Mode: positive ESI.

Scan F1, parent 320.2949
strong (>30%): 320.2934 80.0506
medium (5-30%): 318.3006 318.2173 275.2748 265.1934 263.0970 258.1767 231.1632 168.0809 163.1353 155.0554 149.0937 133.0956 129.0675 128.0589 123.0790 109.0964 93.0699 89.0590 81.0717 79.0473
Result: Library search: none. No formula scored well. Precursor loses CH3NO to 275.2748. By mass alone: 93.0699 C7H9+. Eluted at 3.7 min.

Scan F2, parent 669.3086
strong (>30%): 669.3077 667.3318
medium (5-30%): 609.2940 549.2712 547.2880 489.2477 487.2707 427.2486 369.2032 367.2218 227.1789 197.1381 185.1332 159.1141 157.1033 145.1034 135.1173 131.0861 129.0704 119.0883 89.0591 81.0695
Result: Tentative composition C31H50NaO14+. This scan alone may not settle the call. Eluted at 3.6 min.

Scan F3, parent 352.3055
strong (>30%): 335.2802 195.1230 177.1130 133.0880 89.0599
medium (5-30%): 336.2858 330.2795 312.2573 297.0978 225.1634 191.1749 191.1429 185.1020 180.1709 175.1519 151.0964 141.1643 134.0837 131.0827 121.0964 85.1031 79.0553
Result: C18H42NO5+; most likely C18H38O5 as [M+NH4]+. No structure assigned. Eluted at 4.1 min.
Peak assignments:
141.1643 C10H21+
151.0964 C6H15O4+
191.1429 C13H19O+ (loss of C5H23NO4)
195.1230 C8H19O5+ (loss of C10H23N)
335.2802 C18H39O5+ (loss of NH3)
Possible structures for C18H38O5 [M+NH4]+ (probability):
2-[2-[2-(2-decoxyethoxy)ethoxy]ethoxy]ethanol, CCCCCCCCCCOCCOCCOCCOCCO, p=39%
2-[2-[2-(2-decan-5-yloxyethoxy)ethoxy]ethoxy]ethanol, CCCCCC(CCCC)OCCOCCOCCOCCO, p=6%
2-[2-[2-(2-decan-4-yloxyethoxy)ethoxy]ethoxy]ethanol, CCCCCCC(CCC)OCCOCCOCCOCCO, p=3%
something else, p=52%

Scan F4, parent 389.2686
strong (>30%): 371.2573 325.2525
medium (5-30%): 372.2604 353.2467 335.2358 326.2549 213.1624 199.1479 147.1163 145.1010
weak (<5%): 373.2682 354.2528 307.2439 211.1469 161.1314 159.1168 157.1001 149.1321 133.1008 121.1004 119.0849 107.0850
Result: Tentatively 3,12-Diketocholanic acid, CC(CCC(=O)O)C1CCC2C3CCC4CC(=O)CCC4(C)C3CC(=O)C12C or a related isomer (C24H36O4, [M+H]+). Likely class: Steroids and steroid derivatives. Eluted at 3.6 min.
Peak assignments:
145.1010 C11H13+
147.1163 C11H15+
199.1479 C15H19+ (loss of C9H18O4)
325.2525 C23H33O+ (loss of CH2O2 + H2O)
335.2358 C24H31O+ (loss of 3 H2O)
353.2467 C24H33O2+ (loss of 2 H2O)
371.2573 C24H35O3+ (loss of H2O)
Possible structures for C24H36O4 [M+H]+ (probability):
3,12-Diketocholanic acid, CC(CCC(=O)O)C1CCC2C3CCC4CC(=O)CCC4(C)C3CC(=O)C12C, p=32%
7,12-Dioxo-5beta-cholan-24-oic acid, CC(CCC(=O)O)C1CCC2C3C(=O)CC4CCCCC4(C)C3CC(=O)C12C, p=5%
something else, p=63%

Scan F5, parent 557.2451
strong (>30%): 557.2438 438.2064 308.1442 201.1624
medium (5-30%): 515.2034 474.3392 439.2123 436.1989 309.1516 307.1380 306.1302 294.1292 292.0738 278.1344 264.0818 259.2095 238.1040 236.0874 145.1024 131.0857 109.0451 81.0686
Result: C33H34FN2O5+; most likely C33H33FN2O5 as [M+H]+. No structure assigned. Eluted at 3.6 min.
Peak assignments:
109.0451 C7H6F+
145.1024 C8H14FO+
236.0874 C16H11FN+
264.0818 C17H11FNO+
278.1344 C19H17FN+
294.1292 C19H17FNO+
436.1989 C25H28N2O5+•
557.2438 precursor
Possible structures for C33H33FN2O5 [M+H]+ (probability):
CC(C)C1(C(=O)Nc2ccccc2)C(=O)N(CCC2CC(O)CC(=O)O2)C(c2ccc(F)cc2)=C1c1ccccc1, p=20%
CC(C)c1c(OC(=O)Nc2ccccc2)c(-c2ccccc2)c(-c2ccc(F)cc2)n1CCC1CC(O)CC(=O)O1, p=6%
something else, p=74%

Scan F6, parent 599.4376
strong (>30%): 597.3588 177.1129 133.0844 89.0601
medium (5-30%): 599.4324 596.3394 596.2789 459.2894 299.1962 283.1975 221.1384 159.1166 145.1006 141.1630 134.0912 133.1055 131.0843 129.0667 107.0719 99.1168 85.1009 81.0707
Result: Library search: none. No formula scored well. By mass alone: 159.1166 C12H15+, 145.1006 C11H13+, 99.1168 C7H15+, 89.0601 C4H9O2+, 85.1009 C6H13+. Eluted at 3.8 min.

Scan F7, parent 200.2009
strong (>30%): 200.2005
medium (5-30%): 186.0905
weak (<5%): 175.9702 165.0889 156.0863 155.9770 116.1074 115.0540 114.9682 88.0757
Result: C12H26NO+; most likely C12H25NO as [M+H]+. No structure assigned. Eluted at 4.1 min.

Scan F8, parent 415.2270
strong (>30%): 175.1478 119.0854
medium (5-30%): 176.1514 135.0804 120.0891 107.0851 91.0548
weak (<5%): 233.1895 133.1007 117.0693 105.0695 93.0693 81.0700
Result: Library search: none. No formula scored well. By mass alone: 135.0804 C9H11O+, 119.0854 C9H11+, 107.0851 C8H11+, 91.0548 C7H7+. Eluted at 3.6 min.

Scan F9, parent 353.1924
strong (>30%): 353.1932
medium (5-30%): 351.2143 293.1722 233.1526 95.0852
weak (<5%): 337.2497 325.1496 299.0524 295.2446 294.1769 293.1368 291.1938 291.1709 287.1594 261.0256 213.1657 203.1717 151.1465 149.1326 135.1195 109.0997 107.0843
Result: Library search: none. No formula scored well. Precursor loses C2H4O2 to 293.1722. By mass alone: 149.1326 C11H17+, 95.0852 C7H11+. Eluted at 3.8 min.

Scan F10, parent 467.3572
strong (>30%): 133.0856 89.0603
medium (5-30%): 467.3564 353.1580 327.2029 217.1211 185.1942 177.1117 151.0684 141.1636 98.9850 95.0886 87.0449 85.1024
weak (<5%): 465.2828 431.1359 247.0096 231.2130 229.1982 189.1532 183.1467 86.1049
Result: C24H51O8+; most likely C24H50O8 as [M+H]+. No structure assigned. Likely class: Organooxygen compounds. This scan alone may not settle the call. Eluted at 4.0 min.
Peak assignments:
87.0449 C4H7O2+
89.0603 C4H9O2+
133.0856 C6H13O3+
141.1636 C10H21+
177.1117 C8H17O4+
467.3564 precursor
Possible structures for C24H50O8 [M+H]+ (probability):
CCCCCCCCCCOCCOCCOCCOCCOCCOCCOCCO, p=15%
something else, p=85%

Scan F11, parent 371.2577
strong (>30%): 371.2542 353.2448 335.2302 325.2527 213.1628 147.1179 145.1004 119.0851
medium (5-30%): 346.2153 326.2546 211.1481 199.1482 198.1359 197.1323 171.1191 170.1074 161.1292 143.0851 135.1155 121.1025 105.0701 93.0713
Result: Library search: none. No formula scored well. Precursor loses CH2O2 to 325.2527. By mass alone: 143.0851 C11H11+, 119.0851 C9H11+, 105.0701 C8H9+. Eluted at 3.6 min.

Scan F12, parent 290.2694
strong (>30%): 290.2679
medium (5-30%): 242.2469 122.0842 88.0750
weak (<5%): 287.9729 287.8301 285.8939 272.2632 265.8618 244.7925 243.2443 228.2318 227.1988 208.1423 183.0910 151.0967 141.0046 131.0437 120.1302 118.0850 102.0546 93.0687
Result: Tentative composition C16H36NO3+. This scan alone may not settle the call. Eluted at 3.8 min.
Peak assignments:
88.0750 C4H10NO+
102.0546 C4H8NO2+ (loss of C12H28O)
228.2318 C14H30NO+ (loss of C2H6O2)
242.2469 C15H32NO+ (loss of CH4O2)
290.2679 precursor
Possible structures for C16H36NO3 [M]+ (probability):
dodecyl-hydroxy-bis(2-hydroxyethyl)azanium, CCCCCCCCCCCC[N+](O)(CCO)CCO, p=30%
something else, p=70%

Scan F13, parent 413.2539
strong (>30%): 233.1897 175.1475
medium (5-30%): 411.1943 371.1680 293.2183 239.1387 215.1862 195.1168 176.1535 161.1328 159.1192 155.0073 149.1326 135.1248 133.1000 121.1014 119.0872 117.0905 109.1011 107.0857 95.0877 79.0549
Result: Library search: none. Ranked ion formulas (unconfirmed): C23H33N4O3+ (57% of fragment height). By mass alone: 161.1328 C12H17+, 149.1326 C11H17+, 121.1014 C9H13+, 109.1011 C8H13+, 107.0857 C8H11+. Eluted at 3.7 min.

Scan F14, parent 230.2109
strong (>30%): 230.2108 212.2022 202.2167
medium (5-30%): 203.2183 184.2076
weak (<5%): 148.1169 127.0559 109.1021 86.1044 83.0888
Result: Tentative composition C13H28NO2+. The call may need more than this one scan. Eluted at 3.6 min.
Peak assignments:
109.1021 C8H13+ (loss of C5H15NO2)
202.2167 C12H28NO+ (loss of CO)
230.2108 precursor
Possible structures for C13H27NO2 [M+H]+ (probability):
CCCCCCCNCCCCCC(=O)O, p=10%
something else, p=90%

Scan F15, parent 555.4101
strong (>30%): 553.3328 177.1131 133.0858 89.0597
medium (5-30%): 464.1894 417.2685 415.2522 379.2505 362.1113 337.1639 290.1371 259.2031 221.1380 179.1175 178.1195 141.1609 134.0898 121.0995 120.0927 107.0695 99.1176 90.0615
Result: C28H59O10+; most likely C28H58O10 as [M+H]+. No structure assigned. Eluted at 3.9 min.
Peak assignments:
89.0597 C4H9O2+
99.1176 C7H15+
107.0695 C4H11O3+
133.0858 C6H13O3+
177.1131 C8H17O4+
221.1380 C10H21O5+
415.2522 C18H39O10+ (loss of C10H20)
Possible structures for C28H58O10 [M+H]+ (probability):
CCCCCCCCCCOCCOCCOCCOCCOCCOCCOCCOCCOCCO, p=21%
CC(C)CCCCCCCOCCOCCOCCOCCOCCOCCOCCOCCOCCO, p=4%
CCCCCCCCC(C)OCCOCCOCCOCCOCCOCCOCCOCCOCCO (in silico), p=3%
something else, p=72%

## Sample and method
Organism or sample type: Homo sapiens
Mass spectrometer: maXis
Study design: Fecal samples from American Gut participants were profiled by untargeted LC-MS/MS to demonstrate feature-based molecular networking. Participants are grouped by how many types of plants they eat per week, and other lifestyle factors are recorded.
Preparation in this study: Fecal extracts analysed by untargeted LC-MS/MS on a Bruker maXis qTOF mass spectrometer.
Plant types per week: fewer than 5
Method: maXis qTOF LC-MS/MS
Material: feces
Data set: Feature-Based Molecular Networking Workshop - American Gut subset with metadata for plant consumption
Keywords: AMG, workshop, feature-based molecular networking
